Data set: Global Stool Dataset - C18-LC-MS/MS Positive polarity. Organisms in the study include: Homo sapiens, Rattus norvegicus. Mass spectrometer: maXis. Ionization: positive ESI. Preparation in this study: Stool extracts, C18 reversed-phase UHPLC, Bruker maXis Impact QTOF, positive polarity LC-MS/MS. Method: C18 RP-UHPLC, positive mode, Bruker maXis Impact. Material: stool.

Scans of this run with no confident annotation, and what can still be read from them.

{"Spectrum": "F1", "Precursor": 389.2025, "RtSec": 56, "data": [[212.1036, 100.0, "C9H14N3O3+"], [129.0645, 81.5, "C5H9N2O2+"], [197.1269, 78.3, "C10H17N2O2+"], [231.1681, 70.6, "C11H23N2O3+"], [167.0813, 63.3, "C8H11N2O2+"], [195.0762, 52.2, "C9H11N2O3+"], [240.0962, 43.4, "C10H14N3O4+"], [129.1028, 39.6, "C6H13N2O+"], [225.1681, 39.2, "C11H21N4O+"], [230.1102, 39.0, "C9H16N3O4+"]]}
C16H29N4O7+; most likely C16H28N4O7 as [M+H]+. No structure assigned. A better scan would help confirm this.

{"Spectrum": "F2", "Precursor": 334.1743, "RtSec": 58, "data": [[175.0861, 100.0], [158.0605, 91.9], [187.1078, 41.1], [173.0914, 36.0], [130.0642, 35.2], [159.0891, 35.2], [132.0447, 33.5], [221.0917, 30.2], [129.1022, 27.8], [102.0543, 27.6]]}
Small ions: 102.0543 C4H8NO2+. Candidate ion formulas, none certain: C17H24N3O4+, score 0.08.

{"Spectrum": "F3", "Precursor": 255.1337, "RtSec": 58, "data": [[134.0954, 100.0, "C9H12N+"], [192.0991, 42.1, "C11H14NO2+"], [120.0801, 26.6, "C8H10N+"], [192.0671, 20.3, "C10H10NO3+"], [148.1118, 19.1, "C10H14N+"], [167.0847, 18.9], [110.0725, 18.6], [150.0909, 18.1, "C9H12NO+"], [146.0972, 17.7, "C10H12N+"], [218.0813, 16.9]]}
Ion formula probably C12H19N2O4+. A better scan would help confirm this.

{"Spectrum": "F4", "Precursor": 229.1547, "RtSec": 61, "data": [[116.0702, 100.0, "C5H10NO2+"], [195.0907, 12.6], [110.0718, 11.7], [209.1012, 8.5], [98.0585, 7.9, "C5H8NO+"], [129.0705, 7.8, "C10H9+"], [135.0321, 7.6], [136.0754, 7.6, "C8H10NO+"], [158.0597, 7.6], [146.0603, 7.4]]}
C11H21N2O3+; most likely C11H20N2O3 as [M+H]+. No structure assigned. A better scan would help confirm this.

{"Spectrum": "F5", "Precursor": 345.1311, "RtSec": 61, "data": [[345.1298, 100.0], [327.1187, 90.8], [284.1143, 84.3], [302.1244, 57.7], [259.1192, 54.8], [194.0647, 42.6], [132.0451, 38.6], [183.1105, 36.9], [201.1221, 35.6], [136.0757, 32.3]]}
Precursor loses H2O to 327.1187, HNCO to 302.1244. Candidate ion formulas, none certain: C14H21N2O8+, score 0.33.

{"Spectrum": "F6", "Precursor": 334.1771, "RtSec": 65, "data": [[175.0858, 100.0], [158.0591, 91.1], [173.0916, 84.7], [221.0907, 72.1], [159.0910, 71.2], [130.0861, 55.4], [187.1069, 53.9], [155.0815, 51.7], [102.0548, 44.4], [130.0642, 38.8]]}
Small ions: 102.0548 C4H8NO2+. Candidate ion formulas, none certain: C17H24N3O4+, score 0.20.

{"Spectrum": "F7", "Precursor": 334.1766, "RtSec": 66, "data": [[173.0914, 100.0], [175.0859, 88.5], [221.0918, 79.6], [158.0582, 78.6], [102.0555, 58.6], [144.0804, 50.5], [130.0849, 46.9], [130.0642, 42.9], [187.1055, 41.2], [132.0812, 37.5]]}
Small ions: 102.0555 C4H8NO2+. Candidate ion formulas, none certain: C17H24N3O4+, score 0.36.

{"Spectrum": "F8", "Precursor": 314.2066, "RtSec": 66, "data": [[110.0711, 100.0, "C5H8N3+"], [314.2058, 65.5, "C15H28N3O4+ precursor"], [268.1977, 38.1], [156.0755, 26.4, "C6H10N3O2+"], [116.0683, 20.0], [129.1013, 19.7, "C6H13N2O+"], [136.0730, 19.4], [130.1078, 17.7], [171.1488, 17.1, "C9H19N2O+"], [295.1190, 16.8]]}
Ion formula probably C15H28N3O4+. A better scan would help confirm this.

{"Spectrum": "F9", "Precursor": 295.1643, "RtSec": 69, "data": [[120.0803, 100.0, "C8H10N+"], [136.0745, 35.5, "C8H10NO+"], [166.0856, 31.4, "C9H12NO2+"], [231.1170, 12.8], [165.0545, 10.9, "C9H9O3+"], [110.0729, 9.8], [103.0543, 9.8, "C8H7+"], [162.0560, 9.7, "C9H8NO2+"], [121.0835, 9.5], [123.0433, 9.0, "C7H7O2+"]]}
Ion formula probably C15H23N2O4+.
Structure candidates for C15H22N2O4 [M+H]+, most likely first: 0.07 H-Leu-Tyr-OH, CC(C)CC(N)C(=O)NC(Cc1ccc(O)cc1)C(=O)O; 0.06 2-(6-aminohexanoylamino)-3-(4-hydroxyphenyl)propanoic acid, NCCCCCC(=O)NC(Cc1ccc(O)cc1)C(=O)O; 0.87 not listed

{"Spectrum": "F10", "Precursor": 390.1873, "RtSec": 71, "data": [[197.1276, 100.0, "C10H17N2O2+"], [231.0980, 65.8, "C9H15N2O5+"], [102.0542, 59.2, "C4H8NO2+"], [213.0856, 55.5, "C9H13N2O4+"], [167.0822, 55.4, "C8H11N2O2+"], [132.1019, 45.5, "C6H14NO2+"], [195.0755, 44.2, "C9H11N2O3+"], [243.1294, 39.5], [241.0793, 39.1, "C10H13N2O5+"], [188.0709, 27.0, "C11H10NO2+"]]}
Ion formula probably C16H28N3O8+.
Structure candidates for C16H27N3O8 [M+H]+, most likely first: 0.22 Glu-Glu-Leu, CC(C)CC(NC(=O)C(CCC(=O)O)NC(=O)C(N)CCC(=O)O)C(=O)O; 0.10 Glu-Glu-Ile, CCC(C)C(NC(=O)C(CCC(=O)O)NC(=O)C(N)CCC(=O)O)C(=O)O; 0.68 not listed

{"Spectrum": "F11", "Precursor": 206.0811, "RtSec": 78, "data": [[132.0443, 100.0, "C8H6NO+"], [178.0484, 66.8, "C9H8NO3+"], [160.0386, 35.0, "C9H6NO2+"], [130.0644, 23.8, "C9H8N+"], [160.0779, 16.2], [115.0519, 15.5], [118.0653, 15.3, "C8H8N+"], [158.1550, 15.2], [104.0510, 15.1, "C7H6N+"], [133.0481, 12.7]]}
C11H12NO3+; most likely C11H11NO3 as [M+H]+. No structure assigned.

{"Spectrum": "F12", "Precursor": 190.0490, "RtSec": 80, "data": [[162.0539, 100.0, "C9H8NO2+"], [144.0441, 72.4, "C9H6NO+"], [116.0493, 49.2, "C8H6N+"], [163.0582, 11.4], [130.0632, 11.2], [117.0535, 11.1], [128.0513, 9.1], [172.0353, 6.3], [118.0630, 5.8, "C8H8N+"], [149.1055, 5.6]]}
[M+H]+ of C10H7NO3, probably Kynurenic acid, O=C(O)c1cc(=O)c2ccccc2[nH]1. Likely class: Quinolines and derivatives. A better scan would help confirm this.
Structure candidates for C10H7NO3 [M+H]+, most likely first: 0.83 Kynurenic acid, O=C(O)c1cc(=O)c2ccccc2[nH]1; 0.17 not listed

{"Spectrum": "F13", "Precursor": 190.0493, "RtSec": 82, "data": [[144.0435, 100.0, "C9H6NO+"], [162.0546, 97.1, "C9H8NO2+"], [116.0488, 41.8, "C8H6N+"], [145.0474, 17.4], [190.0502, 15.6, "C10H8NO3+ precursor"], [163.0565, 11.0], [164.0617, 8.0], [130.0630, 7.5], [110.0710, 6.3], [139.9809, 5.8]]}
[M+H]+ of C10H7NO3, probably Kynurenic acid, O=C(O)c1cc(=O)c2ccccc2[nH]1. Likely class: Quinolines and derivatives.
Structure candidates for C10H7NO3 [M+H]+, most likely first: 0.73 Kynurenic acid, O=C(O)c1cc(=O)c2ccccc2[nH]1; 0.27 not listed

{"Spectrum": "F14", "Precursor": 295.1646, "RtSec": 84, "data": [[136.0745, 100.0, "C8H10NO+"], [119.0492, 31.8, "C8H7O+"], [120.0800, 23.3, "C8H10N+"], [162.0559, 22.4, "C9H8NO2+"], [165.0551, 17.8, "C9H9O3+"], [100.0746, 14.1, "C5H10NO+"], [110.0705, 13.1], [91.0535, 12.4, "C7H7+"], [137.0777, 11.5], [261.0891, 11.1]]}
Ion formula probably C15H23N2O4+. Likely class: Carboxylic acids and derivatives.
Structure candidates for C15H22N2O4 [M+H]+, most likely first: 0.14 3-(4-hydroxyphenyl)-2-(pentylcarbamoylamino)propanoic acid, CCCCCNC(=O)NC(Cc1ccc(O)cc1)C(=O)O; 0.03 CCCC(C)NC(=O)NC(Cc1ccc(O)cc1)C(=O)O; 0.03 CCC(CC)NC(=O)NC(Cc1ccc(O)cc1)C(=O)O; 0.80 not listed

{"Spectrum": "F15", "Precursor": 295.1646, "RtSec": 87, "data": [[136.0753, 100.0, "C8H10NO+"], [119.0495, 20.7, "C8H7O+"], [137.0787, 16.6], [100.0744, 12.3, "C5H10NO+"], [120.0802, 9.2, "C8H10N+"], [91.0539, 8.8, "C7H7+"], [166.0853, 6.5, "C9H12NO2+"], [129.1013, 6.1, "C6H13N2O+"], [136.0383, 5.8, "C7H6NO2+"], [150.0549, 5.7, "C8H8NO2+"]]}
[M+H]+ of C15H22N2O4; a weak lead is H-Tyr-Leu-OH, CC(C)CC(NC(=O)C(N)Cc1ccc(O)cc1)C(=O)O or something close to it. Likely class: Carboxylic acids and derivatives.
Structure candidates for C15H22N2O4 [M+H]+, most likely first: 0.09 H-Tyr-Leu-OH, CC(C)CC(NC(=O)C(N)Cc1ccc(O)cc1)C(=O)O; 0.05 H-Leu-Tyr-OH, CC(C)CC(N)C(=O)NC(Cc1ccc(O)cc1)C(=O)O; 0.04 H-Tyr-Ile-OH, CCC(C)C(NC(=O)C(N)Cc1ccc(O)cc1)C(=O)O; 0.82 not listed

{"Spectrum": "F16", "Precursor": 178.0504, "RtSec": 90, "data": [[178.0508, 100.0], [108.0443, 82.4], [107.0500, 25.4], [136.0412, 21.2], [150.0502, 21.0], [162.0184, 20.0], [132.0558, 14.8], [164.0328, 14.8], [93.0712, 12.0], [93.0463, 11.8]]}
C9H8NO3+; most likely C9H7NO3 as [M+H]+. No structure assigned.

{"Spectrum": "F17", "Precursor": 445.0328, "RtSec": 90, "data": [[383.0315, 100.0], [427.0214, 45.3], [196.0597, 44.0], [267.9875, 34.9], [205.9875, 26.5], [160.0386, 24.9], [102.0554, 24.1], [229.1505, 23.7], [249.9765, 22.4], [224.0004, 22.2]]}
Precursor loses H2O to 427.0214. Small ions: 102.0554 C4H8NO2+.

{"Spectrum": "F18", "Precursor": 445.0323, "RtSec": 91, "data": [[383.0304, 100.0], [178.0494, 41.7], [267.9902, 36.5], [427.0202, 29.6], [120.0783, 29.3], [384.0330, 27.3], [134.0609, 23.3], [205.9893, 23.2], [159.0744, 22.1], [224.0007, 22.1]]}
Precursor loses H2O to 427.0202.

{"Spectrum": "F19", "Precursor": 295.1646, "RtSec": 91, "data": [[136.0749, 100.0, "C8H10NO+"], [119.0491, 24.0, "C8H7O+"], [120.0799, 20.5, "C8H10N+"], [100.0753, 10.4, "C5H10NO+"], [91.0539, 10.1, "C7H7+"], [178.0490, 10.1, "C9H8NO3+"], [137.0788, 8.4], [221.9836, 6.6], [260.0891, 6.5], [223.9993, 6.3]]}
C15H23N2O4+; most likely C15H22N2O4 as [M+H]+. No structure assigned.
Structure candidates for C15H22N2O4 [M+H]+, most likely first: 0.10 2-(6-aminohexanoylamino)-3-(4-hydroxyphenyl)propanoic acid, NCCCCCC(=O)NC(Cc1ccc(O)cc1)C(=O)O; 0.03 H-Tyr-Leu-OH, CC(C)CC(NC(=O)C(N)Cc1ccc(O)cc1)C(=O)O; 0.87 not listed

{"Spectrum": "F20", "Precursor": 190.0483, "RtSec": 98, "data": [[162.0538, 100.0, "C9H8NO2+"], [144.0429, 74.7, "C9H6NO+"], [116.0482, 37.2, "C8H6N+"], [163.0584, 15.1], [145.0471, 9.9], [89.0385, 5.7, "C7H5+"], [190.0467, 4.8], [136.0373, 3.4]]}
[M+H]+ of C10H7NO3, probably Kynurenic acid, O=C(O)c1cc(=O)c2ccccc2[nH]1. Likely class: Quinolines and derivatives.
Structure candidates for C10H7NO3 [M+H]+, most likely first: 0.77 Kynurenic acid, O=C(O)c1cc(=O)c2ccccc2[nH]1; 0.05 8-hydroxy-2-quinolinecarboxylic acid, O=C(O)c1ccc2cccc(O)c2n1; 0.18 not listed

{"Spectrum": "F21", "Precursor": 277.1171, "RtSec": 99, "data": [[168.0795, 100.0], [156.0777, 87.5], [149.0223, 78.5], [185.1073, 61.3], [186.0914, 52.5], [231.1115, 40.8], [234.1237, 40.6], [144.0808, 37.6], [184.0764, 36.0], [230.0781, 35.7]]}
Precursor loses CH2O2 to 231.1115. Candidate ion formulas, none certain: C14H17N2O4+, score 0.88. Top candidate: [M+H]+ of C14H16N2O4. Under C14H17N2O4+: fragments: 231.1115 C13H15N2O2+, 230.0781 C13H12NO3+, 186.0914 C12H12NO+, 185.1073 C12H13N2+, 184.0764 C12H10NO+, 168.0795 C12H10N+, 149.0223 C8H5O3+, 144.0808 C10H10N+.

{"Spectrum": "F22", "Precursor": 326.0367, "RtSec": 102, "data": [[293.0550, 100.0], [311.0636, 43.0], [279.9951, 41.8, "C9H6N5O2S2+"], [233.0366, 39.5], [246.0450, 33.1], [132.1018, 23.7], [308.0253, 20.5, "C11H10N5O2S2+"], [234.0398, 19.8], [236.0912, 18.6], [249.0650, 18.4]]}
[M+H]+ of C11H11N5O3S2, probably Urothion, CSc1c(C(O)CO)sc2nc3nc(N)[nH]c(=O)c3nc12.
Structure candidates for C11H11N5O3S2 [M+H]+, most likely first: 0.70 Urothion, CSc1c(C(O)CO)sc2nc3nc(N)[nH]c(=O)c3nc12; 0.30 not listed

{"Spectrum": "F23", "Precursor": 326.0368, "RtSec": 104, "data": [[293.0542, 100.0], [233.0364, 50.3], [279.9958, 49.0, "C9H6N5O2S2+"], [236.0901, 38.8], [261.0308, 37.1], [311.0667, 34.2], [246.0441, 30.0, "C10H8N5OS+"], [249.0629, 29.8], [260.0224, 25.6, "C10H6N5O2S+"], [264.0015, 24.3, "C9H6N5OS2+ from *c1sc2nc3nc(N)[nH]c(=O)c3nc2c1SC"]]}
[M+H]+ of C11H11N5O3S2, probably Urothion, CSc1c(C(O)CO)sc2nc3nc(N)[nH]c(=O)c3nc12.
Structure candidates for C11H11N5O3S2 [M+H]+, most likely first: 0.73 Urothion, CSc1c(C(O)CO)sc2nc3nc(N)[nH]c(=O)c3nc12; 0.27 not listed

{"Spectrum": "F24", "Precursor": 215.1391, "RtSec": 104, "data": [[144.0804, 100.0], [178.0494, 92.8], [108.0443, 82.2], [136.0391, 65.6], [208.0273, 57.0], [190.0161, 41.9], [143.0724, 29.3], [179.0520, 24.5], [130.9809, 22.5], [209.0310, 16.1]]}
Ion formula probably C10H19N2O3+. A better scan would help confirm this. Some main peaks are unassigned, so the spectrum may be mixed.

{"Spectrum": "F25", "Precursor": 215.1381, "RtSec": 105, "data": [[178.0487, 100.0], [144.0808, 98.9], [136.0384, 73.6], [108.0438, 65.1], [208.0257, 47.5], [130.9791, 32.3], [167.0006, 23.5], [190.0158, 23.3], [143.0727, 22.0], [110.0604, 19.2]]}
Ion formula probably C10H19N2O3+. A better scan would help confirm this. Some main peaks are unassigned, so the spectrum may be mixed.

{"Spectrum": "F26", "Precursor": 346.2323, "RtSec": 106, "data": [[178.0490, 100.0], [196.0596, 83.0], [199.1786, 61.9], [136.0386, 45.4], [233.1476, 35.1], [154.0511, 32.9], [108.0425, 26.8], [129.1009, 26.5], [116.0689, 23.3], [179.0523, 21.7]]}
Small ions: 116.0689 C5H10NO2+.

{"Spectrum": "F27", "Precursor": 366.1997, "RtSec": 108, "data": [[120.0796, 100.0, "C8H10N+"], [136.0738, 59.4, "C8H10NO+"], [219.1487, 23.4, "C13H19N2O+"], [156.0986, 23.3], [283.1176, 21.2], [130.0865, 21.0, "C6H12NO2+"], [178.0491, 16.6, "C9H8NO3+"], [220.1473, 16.0], [173.0919, 15.6, "C7H13N2O3+"], [121.0799, 14.6]]}
Ion formula probably C18H28N3O5+. This spectrum alone may not be enough to confirm it.
Structure candidates for C18H27N3O5 [M+H]+, most likely first: 0.12 Ser-Phe-Leu, CC(C)CC(NC(=O)C(Cc1ccccc1)NC(=O)C(N)CO)C(=O)O; 0.08 Ser-Phe-Ile, CCC(C)C(NC(=O)C(Cc1ccccc1)NC(=O)C(N)CO)C(=O)O; 0.80 not listed

{"Spectrum": "F28", "Precursor": 315.0590, "RtSec": 109, "data": [[279.0379, 100.0], [297.0484, 43.7, "C15H9N2O5+"], [235.0483, 23.8], [251.0436, 21.4], [208.0280, 13.9], [280.0397, 13.2], [178.0480, 12.5, "C9H8NO3+"], [223.0479, 10.6, "C13H7N2O2+"], [136.0381, 8.6, "C7H6NO2+"], [190.0152, 7.0]]}
C15H11N2O6+; most likely C15H10N2O6 as [M+H]+. No structure assigned. A better scan would help confirm this.

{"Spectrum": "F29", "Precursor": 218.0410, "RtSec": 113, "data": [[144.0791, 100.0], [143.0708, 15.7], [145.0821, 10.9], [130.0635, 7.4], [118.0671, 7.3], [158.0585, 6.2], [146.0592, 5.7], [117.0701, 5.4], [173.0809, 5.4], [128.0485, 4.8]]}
Ion formula probably C9H9NNaO4+. Another ion of the same compound would help confirm this. Some main peaks are unassigned, so the spectrum may be mixed.

{"Spectrum": "F30", "Precursor": 253.1158, "RtSec": 118, "data": [[178.0483, 100.0, "C9H8NO3+"], [136.0384, 64.3, "C7H6NO2+"], [196.0596, 26.8, "C9H10NO4+"], [108.0440, 14.9, "C6H6NO+"], [207.0901, 8.9], [167.0864, 4.8], [251.0998, 4.6], [150.0651, 4.5], [152.0684, 4.1, "C8H10NO2+"], [233.0906, 4.0]]}
C12H17N2O4+; most likely C12H16N2O4 as [M+H]+. No structure assigned. A better scan would help confirm this.
